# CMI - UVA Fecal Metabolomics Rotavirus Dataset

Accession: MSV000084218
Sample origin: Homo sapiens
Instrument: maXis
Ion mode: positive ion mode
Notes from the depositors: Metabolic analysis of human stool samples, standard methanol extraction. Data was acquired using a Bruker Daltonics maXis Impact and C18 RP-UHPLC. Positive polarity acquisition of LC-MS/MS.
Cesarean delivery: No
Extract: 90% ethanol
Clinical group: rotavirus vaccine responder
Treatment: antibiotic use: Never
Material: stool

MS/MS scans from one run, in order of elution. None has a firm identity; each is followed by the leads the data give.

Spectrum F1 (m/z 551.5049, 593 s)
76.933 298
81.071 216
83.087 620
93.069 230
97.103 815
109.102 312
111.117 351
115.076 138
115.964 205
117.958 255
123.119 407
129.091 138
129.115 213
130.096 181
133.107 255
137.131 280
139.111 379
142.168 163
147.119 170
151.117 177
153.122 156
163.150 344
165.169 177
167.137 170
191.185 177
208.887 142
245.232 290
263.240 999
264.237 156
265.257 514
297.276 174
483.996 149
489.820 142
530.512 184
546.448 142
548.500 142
Ion formula probably C35H67O4+. Some main peaks are unassigned, so the spectrum may be mixed.

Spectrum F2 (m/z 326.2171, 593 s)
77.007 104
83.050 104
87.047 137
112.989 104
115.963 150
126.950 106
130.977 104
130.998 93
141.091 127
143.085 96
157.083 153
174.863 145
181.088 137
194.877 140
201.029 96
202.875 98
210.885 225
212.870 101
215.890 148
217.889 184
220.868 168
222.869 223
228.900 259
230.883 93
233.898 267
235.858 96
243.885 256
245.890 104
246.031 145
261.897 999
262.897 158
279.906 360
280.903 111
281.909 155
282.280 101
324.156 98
Small ions: 83.050 C5H7O+.

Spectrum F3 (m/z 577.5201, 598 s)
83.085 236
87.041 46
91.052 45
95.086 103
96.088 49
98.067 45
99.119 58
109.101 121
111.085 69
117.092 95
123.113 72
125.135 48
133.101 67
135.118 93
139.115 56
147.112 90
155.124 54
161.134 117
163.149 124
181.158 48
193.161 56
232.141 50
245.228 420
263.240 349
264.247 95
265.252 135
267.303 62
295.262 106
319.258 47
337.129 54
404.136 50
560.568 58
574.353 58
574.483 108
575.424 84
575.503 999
Ion formula probably C37H69O4+. This scan alone may not settle the call.
